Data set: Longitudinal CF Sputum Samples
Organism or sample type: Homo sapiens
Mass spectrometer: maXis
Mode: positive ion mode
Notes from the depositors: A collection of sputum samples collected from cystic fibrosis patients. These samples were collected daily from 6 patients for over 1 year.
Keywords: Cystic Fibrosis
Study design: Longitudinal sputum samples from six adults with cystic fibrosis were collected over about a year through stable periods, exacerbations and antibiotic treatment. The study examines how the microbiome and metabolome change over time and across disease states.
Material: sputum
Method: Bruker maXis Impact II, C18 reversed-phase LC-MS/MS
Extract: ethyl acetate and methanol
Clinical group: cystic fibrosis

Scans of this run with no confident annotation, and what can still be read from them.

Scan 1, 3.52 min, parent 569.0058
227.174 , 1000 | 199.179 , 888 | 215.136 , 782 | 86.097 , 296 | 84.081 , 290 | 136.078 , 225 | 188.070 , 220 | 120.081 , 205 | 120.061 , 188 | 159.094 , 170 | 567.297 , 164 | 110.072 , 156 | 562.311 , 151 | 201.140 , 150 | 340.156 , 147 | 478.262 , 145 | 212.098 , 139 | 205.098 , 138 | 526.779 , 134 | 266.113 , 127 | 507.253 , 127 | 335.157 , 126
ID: By mass alone: 120.081 C8H10N+, 86.097 C5H12N+, 84.081 C5H10N+. Possible markers: 120.081 (phenylalanine immonium), 86.097 (leucine or isoleucine immonium), 84.081 (lysine or pipecolate immonium).

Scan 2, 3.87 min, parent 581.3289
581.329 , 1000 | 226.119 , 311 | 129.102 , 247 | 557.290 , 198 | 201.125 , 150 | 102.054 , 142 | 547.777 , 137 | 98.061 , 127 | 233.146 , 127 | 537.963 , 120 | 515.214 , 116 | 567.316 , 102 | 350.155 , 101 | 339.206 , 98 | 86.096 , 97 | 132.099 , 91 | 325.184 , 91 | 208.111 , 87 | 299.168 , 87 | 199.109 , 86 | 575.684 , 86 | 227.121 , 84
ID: By mass alone: 102.054 C4H8NO2+, 86.096 C5H12N+. Possible markers: 86.096 (leucine or isoleucine immonium).

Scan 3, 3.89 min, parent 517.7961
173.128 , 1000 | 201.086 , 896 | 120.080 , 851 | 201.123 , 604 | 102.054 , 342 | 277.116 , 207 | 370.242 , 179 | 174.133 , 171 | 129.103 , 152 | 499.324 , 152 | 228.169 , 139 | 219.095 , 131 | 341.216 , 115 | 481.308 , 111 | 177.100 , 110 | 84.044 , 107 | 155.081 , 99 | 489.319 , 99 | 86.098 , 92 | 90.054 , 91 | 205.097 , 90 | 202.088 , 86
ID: By mass alone: 129.103 C6H13N2O+, 120.080 C8H10N+, 102.054 C4H8NO2+, 90.054 C3H8NO2+, 86.098 C5H12N+, 84.044 C4H6NO+. Possible markers: 120.080 (phenylalanine immonium).

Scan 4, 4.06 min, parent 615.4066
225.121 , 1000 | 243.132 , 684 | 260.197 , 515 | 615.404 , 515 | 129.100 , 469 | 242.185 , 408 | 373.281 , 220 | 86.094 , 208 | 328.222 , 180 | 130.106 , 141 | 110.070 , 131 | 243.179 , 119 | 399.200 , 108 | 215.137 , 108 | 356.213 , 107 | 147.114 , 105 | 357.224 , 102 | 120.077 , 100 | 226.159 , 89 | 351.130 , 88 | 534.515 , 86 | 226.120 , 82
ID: Likely formula C29H54N6O8 ([M+H]+, ion C29H55N6O8+). Confidence 0.88.
Fragment ions: 615.404 = C29H55N6O8+ (precursor); 356.213 = C12H30N5O7+; 328.222 = C16H30N3O4+; 243.179 = C11H23N4O2+; 242.185 = C12H24N3O2+; 226.159 = C16H20N+; 147.114 = C6H15N2O2+; 120.077 = C3H10N3O2+; 110.070 = C5H8N3+

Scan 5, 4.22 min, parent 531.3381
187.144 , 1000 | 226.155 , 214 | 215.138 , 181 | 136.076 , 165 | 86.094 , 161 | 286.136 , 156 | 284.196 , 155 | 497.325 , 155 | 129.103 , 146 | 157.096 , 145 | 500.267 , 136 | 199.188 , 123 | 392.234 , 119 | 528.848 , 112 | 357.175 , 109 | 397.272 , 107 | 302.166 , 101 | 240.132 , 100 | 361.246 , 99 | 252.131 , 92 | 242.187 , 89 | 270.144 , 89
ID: By mass alone: 136.076 C8H10NO+, 129.103 C6H13N2O+. Possible markers: 136.076 (tyrosine immonium).

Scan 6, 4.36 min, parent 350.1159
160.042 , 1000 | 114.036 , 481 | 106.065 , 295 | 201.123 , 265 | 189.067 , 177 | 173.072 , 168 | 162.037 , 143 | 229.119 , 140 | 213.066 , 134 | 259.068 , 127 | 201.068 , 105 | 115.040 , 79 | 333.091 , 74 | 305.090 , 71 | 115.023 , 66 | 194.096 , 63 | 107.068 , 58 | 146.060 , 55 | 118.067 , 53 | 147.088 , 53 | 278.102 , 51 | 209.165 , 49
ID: [M+H]+ of C16H19N3O4S; probably Ampicillin, CC1(C)SC2C(NC(=O)C(N)c3ccccc3)C(=O)N2C1C(=O)O or a near isomer. Class: Lactams. Confidence 0.86.
Ranked candidates for C16H19N3O4S [M+H]+: 0.86 Ampicillin, CC1(C)SC2C(NC(=O)C(N)c3ccccc3)C(=O)N2C1C(=O)O; 0.14 something else
Fragment ions: 333.091 = C16H17N2O4S+ (loss of NH3); 259.068 = C13H11N2O4+ (loss of C3H9NS); 229.119 = C10H17N2O4+ (loss of C6H3NS); 213.066 = C12H9N2O2+ (loss of C4H11NO2S); 201.068 = C8H13N2O2S+ (loss of C8H7NO2); 189.067 = C7H13N2O2S+ (loss of C9H7NO2); 173.072 = C7H13N2OS+ (loss of C9H7NO3); 162.037 = C9H8NS+ (loss of C7H12N2O4); 160.042 = C6H10NO2S+ (loss of C10H10N2O2); 146.060 = C9H8NO+; 118.067 = C5H12NS+; 114.036 = C5H8NS+; 106.065 = C7H8N+

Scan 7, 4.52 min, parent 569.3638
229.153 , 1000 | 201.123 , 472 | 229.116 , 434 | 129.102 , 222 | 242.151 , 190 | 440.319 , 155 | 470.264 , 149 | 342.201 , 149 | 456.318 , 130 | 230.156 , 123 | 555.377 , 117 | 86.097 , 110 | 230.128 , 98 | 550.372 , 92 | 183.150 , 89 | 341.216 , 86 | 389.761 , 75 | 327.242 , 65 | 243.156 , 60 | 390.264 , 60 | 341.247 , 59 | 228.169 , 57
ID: Likely formula C27H48N6O7 ([M+H]+, ion C27H49N6O7+). This scan alone may not settle the call. Confidence 0.85.
Fragment ions: 456.318 = C22H42N5O5+ (loss of C5H7NO2); 342.201 = C16H28N3O5+; 327.242 = C21H31N2O+; 230.128 = C13H16N3O+; 229.153 = C11H21N2O3+; 201.123 = C9H17N2O3+; 183.150 = C10H19N2O+; 129.102 = C6H13N2O+; 86.097 = C5H12N+

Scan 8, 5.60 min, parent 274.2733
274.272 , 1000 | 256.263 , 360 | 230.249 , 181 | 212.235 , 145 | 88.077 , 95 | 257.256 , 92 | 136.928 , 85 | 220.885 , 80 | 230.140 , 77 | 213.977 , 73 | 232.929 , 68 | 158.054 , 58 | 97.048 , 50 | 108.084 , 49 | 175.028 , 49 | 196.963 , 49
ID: Likely formula C16H35NO2 ([M+H]+, ion C16H36NO2+). Confidence 0.86.
Ranked candidates for C16H35NO2 [M+H]+: 0.28 Lauryldiethanolamine, CCCCCCCCCCCCN(CCO)CCO; 0.72 something else
Fragment ions: 274.272 = C16H36NO2+ (precursor); 256.263 = C16H34NO+ (loss of H2O); 230.249 = C14H32NO+ (loss of C2H4O); 212.235 = C14H30N+ (loss of C2H6O2); 88.077 = C4H10NO+ (loss of C12H26O)

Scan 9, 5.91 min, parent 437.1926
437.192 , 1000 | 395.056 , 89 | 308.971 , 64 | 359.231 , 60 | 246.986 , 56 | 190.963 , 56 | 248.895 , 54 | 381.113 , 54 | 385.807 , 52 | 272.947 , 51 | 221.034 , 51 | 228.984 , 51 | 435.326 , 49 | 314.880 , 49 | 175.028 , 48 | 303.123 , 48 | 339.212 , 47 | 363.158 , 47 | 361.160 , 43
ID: Best ion formula, uncertain: C24H30NaO6+. This ion alone may not settle the call.

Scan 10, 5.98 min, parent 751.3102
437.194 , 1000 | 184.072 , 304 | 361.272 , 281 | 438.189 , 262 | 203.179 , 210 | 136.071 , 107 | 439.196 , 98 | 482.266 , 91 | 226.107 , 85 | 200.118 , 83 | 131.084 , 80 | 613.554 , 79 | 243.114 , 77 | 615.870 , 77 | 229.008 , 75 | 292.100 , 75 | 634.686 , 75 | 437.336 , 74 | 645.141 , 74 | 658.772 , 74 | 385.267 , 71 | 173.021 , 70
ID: Unassigned.

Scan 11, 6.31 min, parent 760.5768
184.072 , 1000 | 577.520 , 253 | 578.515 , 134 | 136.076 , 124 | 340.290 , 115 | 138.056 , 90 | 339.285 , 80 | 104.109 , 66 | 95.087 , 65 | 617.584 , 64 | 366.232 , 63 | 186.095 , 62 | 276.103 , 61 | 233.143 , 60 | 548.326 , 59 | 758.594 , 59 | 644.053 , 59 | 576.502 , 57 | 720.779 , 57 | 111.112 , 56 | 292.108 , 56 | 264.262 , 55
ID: Likely the lipid PC 34:1 (C42H82NO8P, [M+H]+). This scan alone may not settle the call. Confidence 0.80.
Fragment ions: 617.584 = C41H77O3+ (loss of CH6NO5P); 578.515 = C36H68NO4+ (loss of C6H15O4P); 577.520 = C37H69O4+ (loss of C5H14NO4P); 292.108 = C15H19NO3P+; 138.056 = C7H8NO2+; 136.076 = C8H10NO+

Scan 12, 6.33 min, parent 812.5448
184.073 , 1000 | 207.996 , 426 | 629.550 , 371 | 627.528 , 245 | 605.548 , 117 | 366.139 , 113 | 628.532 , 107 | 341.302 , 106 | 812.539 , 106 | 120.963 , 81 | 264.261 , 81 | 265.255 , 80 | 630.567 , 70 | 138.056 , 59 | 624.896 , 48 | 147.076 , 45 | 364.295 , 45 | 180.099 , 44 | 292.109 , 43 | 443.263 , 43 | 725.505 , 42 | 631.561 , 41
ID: A weak lead: PS 38:4, C44H78NO10P, [M+H]+. Confidence 0.59.
Fragment ions: 812.539 = C44H79NO10P+ (precursor); 629.550 = C41H73O4+ (loss of C3H6NO6P); 605.548 = C39H73O4+; 364.295 = C19H43NO3P+; 341.302 = C21H41O3+; 292.109 = C15H19NO3P+; 138.056 = C7H8NO2+

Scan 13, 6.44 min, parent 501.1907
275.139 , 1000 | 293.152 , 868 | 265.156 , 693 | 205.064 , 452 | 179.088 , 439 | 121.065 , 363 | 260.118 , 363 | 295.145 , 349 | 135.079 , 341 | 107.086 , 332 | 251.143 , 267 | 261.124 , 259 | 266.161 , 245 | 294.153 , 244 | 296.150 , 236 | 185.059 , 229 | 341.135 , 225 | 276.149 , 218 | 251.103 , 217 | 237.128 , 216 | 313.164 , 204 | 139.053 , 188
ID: Composition C25H32F3O5S+; not identified further. Confidence 1.00.
Fragment ions: 295.145 = C23H19+; 265.156 = C19H21O+; 251.103 = C15H14F3+; 135.079 = C9H11O+

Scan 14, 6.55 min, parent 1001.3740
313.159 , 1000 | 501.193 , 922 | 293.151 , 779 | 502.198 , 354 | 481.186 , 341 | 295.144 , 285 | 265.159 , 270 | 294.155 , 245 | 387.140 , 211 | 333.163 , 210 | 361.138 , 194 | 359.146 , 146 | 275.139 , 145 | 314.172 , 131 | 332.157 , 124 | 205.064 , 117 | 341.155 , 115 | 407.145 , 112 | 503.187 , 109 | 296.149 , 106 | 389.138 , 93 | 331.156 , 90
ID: Best ion formula, uncertain: C50H63F6O10S2+. Confidence 0.82.

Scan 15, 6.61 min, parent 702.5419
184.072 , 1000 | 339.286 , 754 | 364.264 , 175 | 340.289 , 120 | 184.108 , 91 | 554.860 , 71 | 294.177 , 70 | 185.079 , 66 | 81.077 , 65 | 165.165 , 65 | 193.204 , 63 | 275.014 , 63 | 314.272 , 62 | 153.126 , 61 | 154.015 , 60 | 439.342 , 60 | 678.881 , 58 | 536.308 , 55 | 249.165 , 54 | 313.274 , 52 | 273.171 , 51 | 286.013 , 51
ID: Best ion formula, uncertain: C39H77NO7P+. Class: Glycerophospholipids. Confidence 0.83.
Fragment ions: 339.286 = C21H39O3+; 313.274 = C19H37O3+; 249.165 = C19H21+; 185.079 = C9H13O4+; 184.108 = C6H19NO3P+; 153.126 = C10H17O+

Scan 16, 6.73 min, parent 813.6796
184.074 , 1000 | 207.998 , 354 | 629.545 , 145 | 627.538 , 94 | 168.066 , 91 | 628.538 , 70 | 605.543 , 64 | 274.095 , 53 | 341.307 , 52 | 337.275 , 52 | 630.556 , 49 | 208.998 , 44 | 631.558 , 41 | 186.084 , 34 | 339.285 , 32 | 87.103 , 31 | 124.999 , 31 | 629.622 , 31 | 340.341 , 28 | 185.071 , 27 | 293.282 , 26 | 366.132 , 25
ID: Likely formula C47H93N2O6P ([M+H]+, ion C47H94N2O6P+). Class: Sphingolipids. Confidence 0.90.
Fragment ions: 630.556 = C37H77NO4P+ (loss of C10H17NO2); 628.538 = C37H75NO4P+ (loss of C10H19NO2); 208.998 = C9H6O4P+; 207.998 = C5H7NO6P+; 168.066 = C8H10NO3+

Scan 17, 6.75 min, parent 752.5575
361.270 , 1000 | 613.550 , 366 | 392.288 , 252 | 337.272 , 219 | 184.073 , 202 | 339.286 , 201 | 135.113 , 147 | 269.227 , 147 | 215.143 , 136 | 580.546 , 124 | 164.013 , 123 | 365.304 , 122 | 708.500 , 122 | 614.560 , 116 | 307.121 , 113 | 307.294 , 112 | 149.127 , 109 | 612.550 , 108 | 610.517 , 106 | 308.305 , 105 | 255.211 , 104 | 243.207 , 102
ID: Best ion formula, uncertain: C43H79NO7P+. Class: Glycerophospholipids. Confidence 0.83.
Fragment ions: 708.500 = C40H71NO7P+ (loss of C3H8); 580.546 = C40H70NO+ (loss of C3H9O6P); 392.288 = C20H43NO4P+; 365.304 = C23H41O3+; 361.270 = C23H37O3+; 339.286 = C21H39O3+; 337.272 = C21H37O3+; 269.227 = C20H29+; 255.211 = C19H27+; 215.143 = C15H19O+

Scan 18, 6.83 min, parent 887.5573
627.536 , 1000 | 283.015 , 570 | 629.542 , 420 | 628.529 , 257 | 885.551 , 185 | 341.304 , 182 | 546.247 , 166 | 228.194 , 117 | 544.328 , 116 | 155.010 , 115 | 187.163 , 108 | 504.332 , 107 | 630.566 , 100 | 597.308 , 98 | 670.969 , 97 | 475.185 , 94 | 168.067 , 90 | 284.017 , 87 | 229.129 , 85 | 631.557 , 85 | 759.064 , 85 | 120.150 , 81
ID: Likely formula C47H83O13P ([M+H]+, ion C47H84O13P+). Class: Glycerophospholipids. This scan alone may not settle the call. Confidence 0.72.
Fragment ions: 627.536 = C41H71O4+; 341.304 = C21H41O3+; 283.015 = C15H8O4P+; 155.010 = C3H8O5P+

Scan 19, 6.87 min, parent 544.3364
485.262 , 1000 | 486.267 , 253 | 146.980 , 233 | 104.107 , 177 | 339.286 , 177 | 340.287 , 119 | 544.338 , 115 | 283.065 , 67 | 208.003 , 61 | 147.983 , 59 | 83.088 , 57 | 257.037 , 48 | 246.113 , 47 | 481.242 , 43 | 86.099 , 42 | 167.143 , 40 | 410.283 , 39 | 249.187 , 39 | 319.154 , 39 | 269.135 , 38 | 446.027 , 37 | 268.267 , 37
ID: Likely formula C26H52NO7P ([M+Na]+, ion C26H52NNaO7P+). Class: Glycerophospholipids. Confidence 0.92.
Fragment ions: 544.338 = C26H52NNaO7P+ (precursor); 485.262 = C23H43NaO7P+ (loss of C3H9N); 246.113 = C14H16NO3+; 167.143 = C11H19O+; 104.107 = C5H14NO+

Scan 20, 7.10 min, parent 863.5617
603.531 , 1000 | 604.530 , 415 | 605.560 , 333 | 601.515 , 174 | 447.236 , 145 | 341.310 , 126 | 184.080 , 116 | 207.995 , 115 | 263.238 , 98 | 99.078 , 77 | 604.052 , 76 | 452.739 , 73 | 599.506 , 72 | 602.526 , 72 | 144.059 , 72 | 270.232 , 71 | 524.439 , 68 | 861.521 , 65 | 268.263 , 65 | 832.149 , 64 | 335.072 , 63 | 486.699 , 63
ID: Likely formula C45H83O13P ([M+H]+, ion C45H84O13P+). Class: Glycerophospholipids. Confidence 0.75.
Fragment ions: 603.531 = C39H71O4+; 599.506 = C39H67O4+; 263.238 = C18H31O+

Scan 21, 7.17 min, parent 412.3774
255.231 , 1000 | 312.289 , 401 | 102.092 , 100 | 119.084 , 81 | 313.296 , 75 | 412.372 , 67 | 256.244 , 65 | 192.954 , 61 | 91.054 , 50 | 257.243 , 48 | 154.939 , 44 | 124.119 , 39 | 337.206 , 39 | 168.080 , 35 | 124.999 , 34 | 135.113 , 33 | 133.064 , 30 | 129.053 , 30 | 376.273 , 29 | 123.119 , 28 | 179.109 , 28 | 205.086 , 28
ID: Likely formula C25H49NO3 ([M+H]+, ion C25H50NO3+). Class: Fatty Acyls. Confidence 0.83.
Ranked candidates for C25H49NO3 [M+H]+: 0.20 CCCCCCCCCCCCCC(=O)OCCN1C(C)(C)CC(O)CC1(C)C (in silico); 0.80 something else
Fragment ions: 312.289 = C19H38NO2+ (loss of C6H12O); 255.231 = C16H31O2+ (loss of C9H19NO); 119.084 = C9H11+; 102.092 = C5H12NO+; 91.054 = C7H7+

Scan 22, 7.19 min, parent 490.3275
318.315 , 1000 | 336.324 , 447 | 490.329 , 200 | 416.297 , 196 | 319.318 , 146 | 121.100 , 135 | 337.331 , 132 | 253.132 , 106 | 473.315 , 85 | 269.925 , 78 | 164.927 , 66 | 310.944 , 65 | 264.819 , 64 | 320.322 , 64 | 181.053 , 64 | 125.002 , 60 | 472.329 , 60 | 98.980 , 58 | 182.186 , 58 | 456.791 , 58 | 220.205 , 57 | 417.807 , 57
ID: A weak lead: LPE O-20:3, C25H48NO6P, [M+H]+. This scan alone may not settle the call. Confidence 0.69.
Fragment ions: 490.329 = C25H49NO6P+ (precursor); 336.324 = C22H42NO+ (loss of C3H7O5P); 318.315 = C22H40N+ (loss of C3H9O6P); 220.205 = C15H26N+; 121.100 = C9H13+
